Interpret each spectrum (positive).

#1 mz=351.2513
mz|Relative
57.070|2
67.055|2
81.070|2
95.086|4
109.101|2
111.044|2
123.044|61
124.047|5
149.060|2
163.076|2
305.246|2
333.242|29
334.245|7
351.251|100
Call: Tentative composition C21H35O4+. This scan alone may not settle the call. Confidence 0.86. tR 309 s.
Peak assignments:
95.086 C7H11+
111.044 C6H7O2+
123.044 C7H7O2+
149.060 C9H9O2+
333.242 C21H33O3+ (H2O lost)
351.251 precursor

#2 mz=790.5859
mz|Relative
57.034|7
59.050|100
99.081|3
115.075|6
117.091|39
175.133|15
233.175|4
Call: Likely CC(O)COC(C)COC(C)COC(C)COC(C)COC(C)COC(C)COC(C)COC(C)COC(C)COC(C)COC(C)COC(C)CO (C39H80O14, [M+NH4]+). Confidence 0.77. tR 309 s.
Chance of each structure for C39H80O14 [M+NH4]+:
CC(O)COC(C)COC(C)COC(C)COC(C)COC(C)COC(C)COC(C)COC(C)COC(C)COC(C)COC(C)COC(C)CO 0.77
something else 0.23
Peak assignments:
57.034 C3H5O+
59.050 C3H7O+
115.075 C6H11O2+
117.091 C6H13O2+
175.133 C9H19O3+
233.175 C12H25O4+

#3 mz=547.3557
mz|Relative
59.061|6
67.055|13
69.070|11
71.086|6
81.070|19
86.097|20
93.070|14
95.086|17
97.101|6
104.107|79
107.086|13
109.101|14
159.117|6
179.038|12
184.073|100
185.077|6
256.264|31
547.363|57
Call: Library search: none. Candidate ion formulas, none certain: C31H51N2O4S+ (97% of fragment height). Small ions: 159.117 C12H15+, 109.101 C8H13+, 107.086 C8H11+, 104.107 C5H14NO+, 97.101 C7H13+, 95.086 C7H11+, 93.070 C7H9+, 86.097 C5H12N+, 81.070 C6H9+, 71.086 C5H11+, 69.070 C5H9+, 67.055 C5H7+, 59.061 C2H7N2+. Possible markers: 104.107 (choline). tR 309 s.

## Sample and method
Species: Mus musculus
MS platform: Q Exactive
Preparation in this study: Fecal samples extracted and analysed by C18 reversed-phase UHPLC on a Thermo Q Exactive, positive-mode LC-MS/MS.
Sample metadata: medium: regular chow diet; treatment: control (no sleep disruption); time: day 4 of sleep disruption; method: C18 RP UHPLC, Q Exactive, positive mode; latitude and longitude as deposited: 42.06 N, 87.67 W; strain: C57BL/6N; material: feces
Study: ONR MouseStudy
